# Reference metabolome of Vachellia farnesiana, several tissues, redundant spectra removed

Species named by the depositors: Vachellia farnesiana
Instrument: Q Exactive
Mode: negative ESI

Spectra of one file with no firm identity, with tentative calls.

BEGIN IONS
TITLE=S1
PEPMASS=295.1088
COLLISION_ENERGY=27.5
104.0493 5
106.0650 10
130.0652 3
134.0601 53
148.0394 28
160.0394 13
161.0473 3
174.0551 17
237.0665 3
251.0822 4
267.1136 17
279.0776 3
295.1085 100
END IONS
Ion C17H15N2O3-, likely [M-H]- of C17H16N2O3; structure open.

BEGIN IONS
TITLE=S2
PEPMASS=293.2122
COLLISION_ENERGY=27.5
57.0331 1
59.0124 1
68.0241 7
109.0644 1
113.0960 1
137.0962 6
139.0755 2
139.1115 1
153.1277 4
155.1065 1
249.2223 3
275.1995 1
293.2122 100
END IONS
Ion formula C18H29O3-; adduct and structure open.

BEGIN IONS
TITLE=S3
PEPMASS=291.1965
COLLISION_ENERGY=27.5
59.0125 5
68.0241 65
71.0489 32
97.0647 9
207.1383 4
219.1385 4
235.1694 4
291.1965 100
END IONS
Ion formula C18H27O3-; adduct and structure open.

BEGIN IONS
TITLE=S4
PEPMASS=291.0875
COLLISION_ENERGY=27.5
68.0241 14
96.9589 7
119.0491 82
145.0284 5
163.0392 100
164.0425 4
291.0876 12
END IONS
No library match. No confident formula.

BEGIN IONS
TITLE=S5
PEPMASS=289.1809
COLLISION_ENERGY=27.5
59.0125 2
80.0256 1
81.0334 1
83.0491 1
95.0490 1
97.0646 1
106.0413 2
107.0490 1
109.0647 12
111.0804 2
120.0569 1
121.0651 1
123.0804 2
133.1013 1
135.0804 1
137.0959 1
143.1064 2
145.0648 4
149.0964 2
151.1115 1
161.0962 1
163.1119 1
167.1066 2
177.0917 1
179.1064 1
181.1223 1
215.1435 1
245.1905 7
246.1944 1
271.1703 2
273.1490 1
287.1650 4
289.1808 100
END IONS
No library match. No confident formula. Losses from the precursor: H2O to 271.1703, CO2 to 245.1905. Fragments with one fitting formula: 80.0256 C3H2N3-.

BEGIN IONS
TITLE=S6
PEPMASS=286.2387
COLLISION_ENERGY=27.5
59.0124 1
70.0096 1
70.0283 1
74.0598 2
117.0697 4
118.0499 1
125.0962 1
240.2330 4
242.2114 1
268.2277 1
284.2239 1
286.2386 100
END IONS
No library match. No confident formula. Losses from the precursor: H2O to 268.2277, CH2O2 to 240.2330.

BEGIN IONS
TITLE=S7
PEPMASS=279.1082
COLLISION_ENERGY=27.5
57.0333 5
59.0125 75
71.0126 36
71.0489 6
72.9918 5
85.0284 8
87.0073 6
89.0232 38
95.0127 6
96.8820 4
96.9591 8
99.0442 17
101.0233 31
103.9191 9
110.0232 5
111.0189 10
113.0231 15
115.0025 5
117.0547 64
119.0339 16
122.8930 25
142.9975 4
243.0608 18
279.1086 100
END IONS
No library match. No confident formula. Losses from the precursor: C6H10O5 to 117.0547, C6H12O6 to 99.0442.

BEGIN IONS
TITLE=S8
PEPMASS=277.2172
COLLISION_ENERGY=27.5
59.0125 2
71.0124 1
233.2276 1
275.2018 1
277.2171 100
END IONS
Tentative composition C18H29O2-. The call may need more than this one scan.

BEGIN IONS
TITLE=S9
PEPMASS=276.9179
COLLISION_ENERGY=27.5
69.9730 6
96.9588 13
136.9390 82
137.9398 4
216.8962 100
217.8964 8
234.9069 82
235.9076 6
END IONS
Likely inorganic or metal-containing ion. Confidence 0.80.

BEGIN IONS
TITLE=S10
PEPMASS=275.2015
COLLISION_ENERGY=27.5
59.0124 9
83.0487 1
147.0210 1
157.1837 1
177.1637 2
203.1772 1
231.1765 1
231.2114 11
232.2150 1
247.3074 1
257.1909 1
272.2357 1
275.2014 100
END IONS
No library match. No confident formula. Losses from the precursor: H2O to 257.1909, CO2 to 231.2114.

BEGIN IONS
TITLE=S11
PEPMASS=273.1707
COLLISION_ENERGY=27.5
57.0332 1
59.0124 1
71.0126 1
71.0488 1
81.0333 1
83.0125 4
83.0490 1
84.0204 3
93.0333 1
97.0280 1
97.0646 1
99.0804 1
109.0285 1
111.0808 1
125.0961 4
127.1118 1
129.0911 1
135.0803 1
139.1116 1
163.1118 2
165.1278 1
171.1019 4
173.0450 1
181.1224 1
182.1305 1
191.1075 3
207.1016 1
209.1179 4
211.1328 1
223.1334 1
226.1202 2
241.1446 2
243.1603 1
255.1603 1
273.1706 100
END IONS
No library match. No confident formula. Losses from the precursor: H2O to 255.1603, CH2O to 243.1603, CH4O to 241.1446.

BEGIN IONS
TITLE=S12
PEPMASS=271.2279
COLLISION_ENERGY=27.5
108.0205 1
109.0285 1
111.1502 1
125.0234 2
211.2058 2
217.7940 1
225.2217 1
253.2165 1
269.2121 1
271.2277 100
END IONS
Tentative composition C16H31O3-. The call may need more than this one scan.

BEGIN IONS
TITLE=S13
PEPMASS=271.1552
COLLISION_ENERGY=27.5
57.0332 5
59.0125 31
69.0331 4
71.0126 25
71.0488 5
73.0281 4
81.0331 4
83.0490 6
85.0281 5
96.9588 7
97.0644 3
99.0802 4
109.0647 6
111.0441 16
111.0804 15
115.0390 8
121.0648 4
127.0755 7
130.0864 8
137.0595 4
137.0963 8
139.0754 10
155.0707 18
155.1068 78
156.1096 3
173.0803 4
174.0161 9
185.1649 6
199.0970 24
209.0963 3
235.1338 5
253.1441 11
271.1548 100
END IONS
Ion formula C14H23O5-; adduct and structure open.

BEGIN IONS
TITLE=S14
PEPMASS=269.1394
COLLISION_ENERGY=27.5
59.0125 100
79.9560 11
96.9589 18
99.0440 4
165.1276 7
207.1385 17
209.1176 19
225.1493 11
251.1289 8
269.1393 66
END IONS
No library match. No confident formula. Losses from the precursor: CO2 to 225.1493, C2H4O2 to 209.1176.

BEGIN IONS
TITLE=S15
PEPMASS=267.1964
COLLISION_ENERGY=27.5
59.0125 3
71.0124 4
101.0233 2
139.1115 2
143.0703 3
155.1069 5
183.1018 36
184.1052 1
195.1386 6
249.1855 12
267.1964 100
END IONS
Ion C16H27O3-, likely [M-H]- of C16H28O3; structure open.
